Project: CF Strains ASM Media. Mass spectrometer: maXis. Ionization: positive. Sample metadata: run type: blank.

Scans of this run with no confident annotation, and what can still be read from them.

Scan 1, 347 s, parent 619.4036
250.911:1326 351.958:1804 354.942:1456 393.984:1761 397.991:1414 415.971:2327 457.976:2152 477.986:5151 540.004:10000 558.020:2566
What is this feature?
Best ion formula, uncertain: C39H55O6+. The call may need more than this one scan. Some main peaks are unassigned, so the spectrum may be mixed.

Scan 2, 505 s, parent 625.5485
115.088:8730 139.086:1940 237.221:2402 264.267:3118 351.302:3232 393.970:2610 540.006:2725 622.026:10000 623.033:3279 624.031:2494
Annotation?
Small ions: 115.088 C5H11N2O+. Formula: undetermined. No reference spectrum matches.

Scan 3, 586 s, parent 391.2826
98.990:1047 121.030:1097 123.124:851 149.024:10000 [C8H5O3+] 150.028:2537 151.030:884 221.078:1031 280.189:1227 291.830:1047 389.247:1752
What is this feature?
C24H39O4+; most likely C24H38O4 as [M+H]+. No structure assigned.

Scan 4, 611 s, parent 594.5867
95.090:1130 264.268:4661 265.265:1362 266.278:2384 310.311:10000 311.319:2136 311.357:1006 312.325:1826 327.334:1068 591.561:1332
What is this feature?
Tentative formulas, best first: C38H76NO3+ (score 0.22, explains 46%). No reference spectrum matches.
